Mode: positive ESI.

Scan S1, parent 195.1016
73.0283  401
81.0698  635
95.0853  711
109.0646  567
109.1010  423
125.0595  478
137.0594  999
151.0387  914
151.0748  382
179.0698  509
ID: Ion C11H15O3+, likely [M+H]+ of C11H14O3; structure open. Estimated probability 0.77. Retention 12 s.
Peak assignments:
  73.0283 C3H5O2+
  81.0698 C6H9+
  95.0853 C7H11+
  109.0646 C7H9O+ (C4H6O2 lost)
  109.1010 C8H13+ (C3H2O3 lost)
  125.0595 C7H9O2+ (C4H6O lost)
  137.0594 C8H9O2+ (C3H6O lost)
  151.0387 C8H7O3+ (C3H8 lost)
  151.0748 C9H11O2+ (C2H4O lost)
  179.0698 C10H11O3+ (CH4 lost)

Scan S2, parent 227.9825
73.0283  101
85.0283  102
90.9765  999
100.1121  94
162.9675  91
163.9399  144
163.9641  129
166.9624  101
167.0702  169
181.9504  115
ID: Likely inorganic or metal-containing ion. A better scan would help confirm this. Estimated probability 0.78. Retention 14 s.

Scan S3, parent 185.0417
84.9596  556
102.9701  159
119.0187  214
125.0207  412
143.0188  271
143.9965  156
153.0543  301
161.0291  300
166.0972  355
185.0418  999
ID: Losses from the precursor: C2H4O2 to 125.0207. Retention 15 s.

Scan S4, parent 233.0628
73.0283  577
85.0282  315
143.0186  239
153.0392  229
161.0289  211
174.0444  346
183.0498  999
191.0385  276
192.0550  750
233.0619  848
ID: Tentative composition C7H14NaO7+. Retention 17 s.

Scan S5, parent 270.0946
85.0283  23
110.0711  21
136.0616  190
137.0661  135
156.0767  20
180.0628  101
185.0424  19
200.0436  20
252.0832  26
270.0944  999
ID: Tentative composition C10H17NNaO6+. This ion alone may not settle the call. Retention 18 s.

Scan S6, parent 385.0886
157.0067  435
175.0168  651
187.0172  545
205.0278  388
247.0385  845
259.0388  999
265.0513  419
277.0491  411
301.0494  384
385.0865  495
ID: Unassigned. Retention 19 s.

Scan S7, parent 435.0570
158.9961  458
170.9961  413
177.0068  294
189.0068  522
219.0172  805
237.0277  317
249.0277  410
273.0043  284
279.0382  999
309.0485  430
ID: Likely metal adduct ion. Estimated probability 0.52. Retention 20 s.

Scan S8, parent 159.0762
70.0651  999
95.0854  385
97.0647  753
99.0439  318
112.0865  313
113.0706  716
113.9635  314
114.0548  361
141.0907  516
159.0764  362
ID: Ion C6H11N2O3+, likely [M+H]+ of C6H10N2O3; structure open. Estimated probability 0.77. Retention 22 s.
Peak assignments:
  70.0651 C4H8N+ (C2H3NO3 lost)
  99.0439 C5H7O2+ (CH4N2O lost)
  113.0706 C5H9N2O+ (CH2O2 lost)
  114.0548 C5H8NO2+ (CH3NO lost)
  159.0764 C6H11N2O3+ precursor

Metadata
Source given for the study: built environment
MS platform: Q Exactive
This injection: material: plastic surface swab; setting: research building; extract: 50% ethanol; method: C18 positive ESI Q Exactive Plus; surface location: elevator_DoorClose
Dataset: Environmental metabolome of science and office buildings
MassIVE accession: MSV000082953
